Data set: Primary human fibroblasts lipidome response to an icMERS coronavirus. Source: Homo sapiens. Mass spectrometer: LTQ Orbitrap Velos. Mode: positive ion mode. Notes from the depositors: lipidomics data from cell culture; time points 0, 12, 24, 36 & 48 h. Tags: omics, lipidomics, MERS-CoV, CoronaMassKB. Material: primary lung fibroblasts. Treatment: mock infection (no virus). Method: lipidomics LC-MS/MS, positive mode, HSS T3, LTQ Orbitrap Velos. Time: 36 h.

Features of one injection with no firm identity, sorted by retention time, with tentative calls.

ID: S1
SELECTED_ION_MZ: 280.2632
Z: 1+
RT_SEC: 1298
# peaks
95.0853|10 C7H11+
97.1010|8 C7H13+
98.0962|7 C6H12N+
109.1011|11 C8H13+
114.0913|6 C6H12NO+
123.1170|9 C9H15+
135.1168|6 C10H15+
149.1324|7 C11H17+
151.1481|7 C11H19+
163.1483|6 C12H19+
165.1641|8 C12H21+
245.2266|49 C18H29+ loss of H2O + NH3
263.2371|70 C18H31O+ loss of NH3
280.2633|100 C18H34NO+ precursor
END
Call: Likely the lipid FA 18:2 amide (C18H33NO, [M+H]+). (p = 0.75)

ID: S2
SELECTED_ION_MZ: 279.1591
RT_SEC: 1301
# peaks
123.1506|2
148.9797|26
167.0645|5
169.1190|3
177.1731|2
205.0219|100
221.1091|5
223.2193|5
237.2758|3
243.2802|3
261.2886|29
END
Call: Ion formula C16H23O4+; adduct and structure open. This scan alone may not settle the call. Some main peaks are unassigned, so the spectrum may be mixed.

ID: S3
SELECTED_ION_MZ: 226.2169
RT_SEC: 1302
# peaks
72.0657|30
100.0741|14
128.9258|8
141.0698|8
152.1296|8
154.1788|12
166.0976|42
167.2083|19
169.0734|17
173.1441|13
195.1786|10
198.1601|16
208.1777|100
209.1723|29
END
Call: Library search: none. No confident formula.

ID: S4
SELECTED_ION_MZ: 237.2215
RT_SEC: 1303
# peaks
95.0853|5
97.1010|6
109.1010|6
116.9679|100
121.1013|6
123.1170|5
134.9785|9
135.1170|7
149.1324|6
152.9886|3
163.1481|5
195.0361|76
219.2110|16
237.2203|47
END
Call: Ion formula C16H29O+; adduct and structure open. Some main peaks are unassigned, so the spectrum may be mixed.

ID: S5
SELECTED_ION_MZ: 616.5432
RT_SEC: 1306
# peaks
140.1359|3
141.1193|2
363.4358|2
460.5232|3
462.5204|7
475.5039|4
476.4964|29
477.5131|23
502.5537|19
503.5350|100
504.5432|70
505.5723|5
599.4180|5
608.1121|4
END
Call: Reads as inorganic or metal-containing ion. (p = 0.65)

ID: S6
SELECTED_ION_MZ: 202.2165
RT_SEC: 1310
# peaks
128.9535|2
142.1591|19 C9H20N+ loss of C3H8O
146.1537|1 C8H20NO+ loss of C4H8
184.2057|1 C12H26N+ loss of H2O
202.2167|100 C12H28NO+ precursor
END
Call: C12H28NO+; most likely C12H27NO as [M+H]+. No structure assigned. (p = 0.87)

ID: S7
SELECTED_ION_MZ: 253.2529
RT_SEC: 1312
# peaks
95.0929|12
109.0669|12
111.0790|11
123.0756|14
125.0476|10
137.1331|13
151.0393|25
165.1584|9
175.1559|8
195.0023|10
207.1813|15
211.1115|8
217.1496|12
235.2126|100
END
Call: Best ion formula, uncertain: C17H33O+. This scan alone may not settle the call. Some main peaks are unassigned, so the spectrum may be mixed.

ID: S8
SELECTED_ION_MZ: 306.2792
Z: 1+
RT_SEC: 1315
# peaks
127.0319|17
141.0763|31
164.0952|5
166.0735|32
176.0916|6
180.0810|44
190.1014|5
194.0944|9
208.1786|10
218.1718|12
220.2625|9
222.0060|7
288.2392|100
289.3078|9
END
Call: Best ion formula, uncertain: C20H36NO+. Some main peaks are unassigned, so the spectrum may be mixed.
